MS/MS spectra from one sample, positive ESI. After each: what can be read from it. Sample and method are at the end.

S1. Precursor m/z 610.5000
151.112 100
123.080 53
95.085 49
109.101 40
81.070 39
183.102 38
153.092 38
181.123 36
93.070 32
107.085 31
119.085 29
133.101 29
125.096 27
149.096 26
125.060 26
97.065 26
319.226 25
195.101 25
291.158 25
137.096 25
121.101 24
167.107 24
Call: Low-mass fragments fit 153.092 C9H13O2+, 151.112 C10H15O+, 149.096 C10H13O+, 137.096 C9H13O+, 125.060 C7H9O2+, 119.085 C9H11+, 109.101 C8H13+, 107.085 C8H11+, 97.065 C6H9O+, 95.085 C7H11+, 93.070 C7H9+, 81.070 C6H9+. It comes off at 394 s.

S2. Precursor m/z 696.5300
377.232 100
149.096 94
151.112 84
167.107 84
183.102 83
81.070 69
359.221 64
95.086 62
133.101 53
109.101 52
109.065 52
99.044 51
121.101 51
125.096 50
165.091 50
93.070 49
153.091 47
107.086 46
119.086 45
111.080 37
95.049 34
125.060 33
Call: Low-mass fragments fit 151.112 C10H15O+, 149.096 C10H13O+, 119.086 C9H11+, 109.101 C8H13+, 109.065 C7H9O+, 107.086 C8H11+, 99.044 C5H7O2+, 95.086 C7H11+, 93.070 C7H9+, 81.070 C6H9+. Ranked ion formulas (unconfirmed): C40H75NO6P+ (score 0.22, explains 100%). It comes off at 392 s.

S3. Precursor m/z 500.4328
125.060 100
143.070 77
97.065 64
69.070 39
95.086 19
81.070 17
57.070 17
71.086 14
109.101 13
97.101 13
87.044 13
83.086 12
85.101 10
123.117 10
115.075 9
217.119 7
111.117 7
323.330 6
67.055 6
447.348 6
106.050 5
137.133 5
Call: Ranked ion formulas (unconfirmed): C29H58NO5+ (score 0.60, explains 94%). If right, neutral C29H54O5, [M+NH4]+. Under C29H58NO5+: fragments: 323.330 C22H43O+, 143.070 C7H11O3+, 137.133 C10H17+, 125.060 C7H9O2+, 123.117 C9H15+, 115.075 C6H11O2+, 111.117 C8H15+, 109.101 C8H13+, 97.101 C7H13+, 97.065 C6H9O+, 95.086 C7H11+, 87.044 C4H7O2+, 85.101 C6H13+, 83.086 C6H11+, 81.070 C6H9+, 71.086 C5H11+, 69.070 C5H9+, 67.055 C5H7+, 57.070 C4H9+. It comes off at 392 s.

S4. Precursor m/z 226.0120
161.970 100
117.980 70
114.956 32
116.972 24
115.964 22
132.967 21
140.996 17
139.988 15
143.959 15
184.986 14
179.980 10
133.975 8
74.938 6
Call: Likely inorganic or metal-containing ion. Confidence 0.80. It comes off at 395 s.

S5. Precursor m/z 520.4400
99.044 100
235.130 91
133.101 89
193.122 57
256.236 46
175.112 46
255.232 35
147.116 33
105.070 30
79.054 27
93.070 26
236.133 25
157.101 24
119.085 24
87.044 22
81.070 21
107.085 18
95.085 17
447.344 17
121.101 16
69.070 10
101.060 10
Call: Low-mass fragments fit 157.101 C12H13+, 119.085 C9H11+, 107.085 C8H11+, 105.070 C8H9+, 101.060 C5H9O2+, 99.044 C5H7O2+, 95.085 C7H11+, 93.070 C7H9+, 87.044 C4H7O2+, 81.070 C6H9+, 79.054 C6H7+, 69.070 C5H9+. It comes off at 390 s.

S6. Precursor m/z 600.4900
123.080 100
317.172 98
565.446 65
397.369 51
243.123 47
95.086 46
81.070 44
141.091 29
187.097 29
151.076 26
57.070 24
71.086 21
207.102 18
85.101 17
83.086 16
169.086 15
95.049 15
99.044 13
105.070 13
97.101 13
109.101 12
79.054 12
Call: Low-mass fragments fit 109.101 C8H13+, 105.070 C8H9+, 99.044 C5H7O2+, 97.101 C7H13+, 95.086 C7H11+, 95.049 C6H7O+, 85.101 C6H13+, 83.086 C6H11+, 81.070 C6H9+, 79.054 C6H7+, 71.086 C5H11+, 57.070 C4H9+. It comes off at 391 s.

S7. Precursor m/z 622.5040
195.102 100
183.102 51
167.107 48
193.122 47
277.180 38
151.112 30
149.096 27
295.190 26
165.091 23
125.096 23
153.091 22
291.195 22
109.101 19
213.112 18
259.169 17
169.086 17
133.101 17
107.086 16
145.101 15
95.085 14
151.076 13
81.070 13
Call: Ranked ion formulas (unconfirmed): C37H68NO6+ (score 0.87, explains 100%). If right, neutral C37H64O6, [M+NH4]+. Under C37H68NO6+: main product ions: 295.190 C17H27O4+, 291.195 C18H27O3+, 277.180 C17H25O3+, 259.169 C17H23O2+, 213.112 C11H17O4+, 195.102 C11H15O3+, 193.122 C12H17O2+, 183.102 C10H15O3+, 169.086 C9H13O3+, 167.107 C10H15O2+, 165.091 C10H13O2+, 153.091 C9H13O2+, 151.112 C10H15O+, 151.076 C9H11O2+, 149.096 C10H13O+, 145.101 C11H13+, 109.101 C8H13+, 107.086 C8H11+, 95.085 C7H11+, 81.070 C6H9+. It comes off at 391 s.

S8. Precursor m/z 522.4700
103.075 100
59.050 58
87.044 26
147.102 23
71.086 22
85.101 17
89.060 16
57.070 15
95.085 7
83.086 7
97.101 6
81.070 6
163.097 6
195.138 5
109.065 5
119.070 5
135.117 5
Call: Low-mass fragments fit 103.075 C5H11O2+, 97.101 C7H13+, 95.085 C7H11+, 89.060 C4H9O2+, 87.044 C4H7O2+, 85.101 C6H13+, 83.086 C6H11+, 81.070 C6H9+, 71.086 C5H11+, 59.050 C3H7O+, 57.070 C4H9+. It comes off at 393 s.

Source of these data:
Sample origin: Homo sapiens
Mass spectrometer: Q Exactive
Method: C18 positive ESI, Q Exactive
Material: vagina
Clinical group: healthy
Extract: ethanol-water (9:1)
Dataset: Amerindians UrbanizationGradient
Accession: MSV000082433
